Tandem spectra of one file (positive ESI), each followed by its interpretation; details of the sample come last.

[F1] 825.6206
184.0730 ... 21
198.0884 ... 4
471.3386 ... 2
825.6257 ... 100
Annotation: Best ion formula, uncertain: C47H87NO8P+. Retention time: 407 s.

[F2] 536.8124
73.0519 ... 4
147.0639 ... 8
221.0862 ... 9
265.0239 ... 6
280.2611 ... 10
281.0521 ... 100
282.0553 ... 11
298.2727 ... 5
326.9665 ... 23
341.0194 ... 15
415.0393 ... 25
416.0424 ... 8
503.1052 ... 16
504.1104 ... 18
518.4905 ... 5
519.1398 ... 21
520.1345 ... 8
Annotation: Likely siloxane background ion. Retention time: 412 s.

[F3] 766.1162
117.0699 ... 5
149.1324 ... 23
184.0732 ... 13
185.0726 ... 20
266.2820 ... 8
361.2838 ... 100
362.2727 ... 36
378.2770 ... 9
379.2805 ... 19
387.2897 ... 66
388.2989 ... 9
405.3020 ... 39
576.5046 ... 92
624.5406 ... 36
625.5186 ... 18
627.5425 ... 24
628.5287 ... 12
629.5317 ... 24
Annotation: Fragments with one fitting formula: 149.1324 C11H17+, 117.0699 C9H9+. Retention time: 420 s.

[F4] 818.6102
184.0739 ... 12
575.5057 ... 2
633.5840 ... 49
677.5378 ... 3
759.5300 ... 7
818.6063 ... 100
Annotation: Best ion formula, uncertain: C48H85NO7P+. This spectrum alone may not be enough to confirm it. Retention time: 422 s.
Annotated peaks: 184.0739: C5H15NO4P+; 575.5057: C37H67O4+; 633.5840: C41H77O4+; 818.6063: C48H85NO7P+ precursor

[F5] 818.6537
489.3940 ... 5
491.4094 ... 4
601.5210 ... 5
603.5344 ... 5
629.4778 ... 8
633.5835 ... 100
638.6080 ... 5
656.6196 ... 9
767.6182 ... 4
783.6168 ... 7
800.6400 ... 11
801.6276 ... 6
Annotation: Best ion formula, uncertain: C49H88NO8+. Retention time: 450 s.
Annotated peaks: 489.3940: C31H53O4+; 491.4094: C31H55O4+; 601.5210: C39H69O4+; 603.5344: C39H71O4+; 629.4778: C39H65O6+; 633.5835: C41H77O4+; 638.6080: C40H80NO4+; 656.6196: C40H82NO5+; 783.6168: C49H83O7+ loss of H2O + NH3; 800.6400: C49H86NO7+ loss of H2O; 801.6276: C49H85O8+ loss of NH3

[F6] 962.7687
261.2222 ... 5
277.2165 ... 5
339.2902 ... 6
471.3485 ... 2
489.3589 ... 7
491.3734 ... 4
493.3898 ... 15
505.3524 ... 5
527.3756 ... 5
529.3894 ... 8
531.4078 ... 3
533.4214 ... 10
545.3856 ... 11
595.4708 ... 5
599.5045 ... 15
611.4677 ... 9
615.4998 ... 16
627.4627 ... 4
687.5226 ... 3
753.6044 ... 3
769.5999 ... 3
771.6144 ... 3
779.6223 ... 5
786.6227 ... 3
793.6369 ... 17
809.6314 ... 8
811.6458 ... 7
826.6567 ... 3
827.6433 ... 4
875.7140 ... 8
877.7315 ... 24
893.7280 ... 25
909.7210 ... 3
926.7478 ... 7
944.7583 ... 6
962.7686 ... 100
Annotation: Mass differences fit H2O to 944.7583, 2 H2O to 926.7478. Retention time: 456 s.

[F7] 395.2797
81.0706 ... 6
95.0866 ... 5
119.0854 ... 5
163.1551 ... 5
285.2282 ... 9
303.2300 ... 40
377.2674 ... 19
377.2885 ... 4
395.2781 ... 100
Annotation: Tentative formulas, best first: C19H35N6O3+ 0.27. Mass differences fit H2O to 377.2674. Fragments with one fitting formula: 163.1551 C6H19N4O+, 119.0854 C9H11+, 95.0866 C7H11+, 81.0706 C6H9+. Retention time: 462 s.

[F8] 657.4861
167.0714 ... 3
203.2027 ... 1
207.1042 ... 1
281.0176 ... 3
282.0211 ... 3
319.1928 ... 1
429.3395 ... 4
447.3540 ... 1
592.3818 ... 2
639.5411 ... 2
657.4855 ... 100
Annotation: Best ion formula, uncertain: C39H70KO5+. This ion alone may not settle the call. Retention time: 462 s.

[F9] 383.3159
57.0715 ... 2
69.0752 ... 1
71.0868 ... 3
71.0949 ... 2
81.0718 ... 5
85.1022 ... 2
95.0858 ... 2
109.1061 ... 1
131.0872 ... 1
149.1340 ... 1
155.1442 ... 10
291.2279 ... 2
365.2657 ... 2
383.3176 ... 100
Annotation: Fragments with one fitting formula: 155.1442 C10H19O+, 95.0858 C7H11+, 85.1022 C6H13+. Retention time: 464 s.

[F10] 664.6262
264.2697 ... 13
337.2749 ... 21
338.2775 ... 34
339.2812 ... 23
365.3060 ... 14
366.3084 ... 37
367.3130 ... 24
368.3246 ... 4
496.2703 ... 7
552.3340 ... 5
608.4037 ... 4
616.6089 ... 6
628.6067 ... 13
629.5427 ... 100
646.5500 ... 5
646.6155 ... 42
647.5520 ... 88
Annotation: Best ion formula, uncertain: C42H82NO4+. This ion alone may not settle the call. Much of the strong signal is not assigned to this ion. Retention time: 465 s.

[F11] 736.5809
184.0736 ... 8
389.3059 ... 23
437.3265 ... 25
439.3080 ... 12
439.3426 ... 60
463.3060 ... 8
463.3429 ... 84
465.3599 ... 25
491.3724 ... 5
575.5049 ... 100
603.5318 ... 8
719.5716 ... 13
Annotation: Tentative formulas, best first: C40H84NO6P2+ 0.14. Retention time: 466 s.

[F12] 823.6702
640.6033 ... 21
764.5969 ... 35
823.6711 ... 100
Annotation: Likely the lipid SM 41:1;O2 (C46H93N2O6P, [M+Na]+). Retention time: 478 s.
Annotated peaks: 764.5969: C43H84NNaO6P+ loss of C3H9N; 823.6711: C46H93N2NaO6P+ precursor

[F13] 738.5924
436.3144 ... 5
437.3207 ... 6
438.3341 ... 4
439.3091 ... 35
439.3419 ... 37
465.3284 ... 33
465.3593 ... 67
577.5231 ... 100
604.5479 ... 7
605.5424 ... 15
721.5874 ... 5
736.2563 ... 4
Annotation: Best ion formula, uncertain: C43H80NO8+. A better scan would help confirm this. Retention time: 485 s.
Annotated peaks: 439.3091: C25H43O6+; 439.3419: C26H47O5+; 465.3593: C28H49O5+; 604.5479: C42H70NO+; 605.5424: C38H71NO4+•

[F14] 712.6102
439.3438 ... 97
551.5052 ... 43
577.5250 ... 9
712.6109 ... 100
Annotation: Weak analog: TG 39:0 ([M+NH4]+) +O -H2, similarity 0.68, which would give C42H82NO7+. Retention time: 487 s.

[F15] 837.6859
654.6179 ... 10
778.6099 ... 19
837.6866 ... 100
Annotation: Likely formula C47H95N2O6P ([M+Na]+, ion C47H95N2NaO6P+). Likely class: Sphingolipids. Retention time: 500 s.
Annotated peaks: 778.6099: C44H86NNaO6P+ loss of C3H9N; 837.6866: C47H95N2NaO6P+ precursor

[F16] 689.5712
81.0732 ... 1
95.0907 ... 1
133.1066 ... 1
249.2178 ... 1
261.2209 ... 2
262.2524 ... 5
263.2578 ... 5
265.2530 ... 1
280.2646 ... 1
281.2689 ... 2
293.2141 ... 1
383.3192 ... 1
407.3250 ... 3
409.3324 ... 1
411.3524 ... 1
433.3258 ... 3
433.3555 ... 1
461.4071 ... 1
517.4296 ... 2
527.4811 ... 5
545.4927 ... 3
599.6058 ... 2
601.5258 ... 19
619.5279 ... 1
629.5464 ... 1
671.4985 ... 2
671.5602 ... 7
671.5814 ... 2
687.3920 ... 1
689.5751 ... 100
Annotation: Best ion formula, uncertain: C43H77O6+. This ion alone may not settle the call. Retention time: 518 s.

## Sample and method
Organism: Rattus norvegicus
Study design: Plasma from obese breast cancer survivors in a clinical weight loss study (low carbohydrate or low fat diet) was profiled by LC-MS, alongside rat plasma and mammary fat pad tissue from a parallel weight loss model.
Run details: method: QTOF positive mode; material: mammary gland fat pad
Title: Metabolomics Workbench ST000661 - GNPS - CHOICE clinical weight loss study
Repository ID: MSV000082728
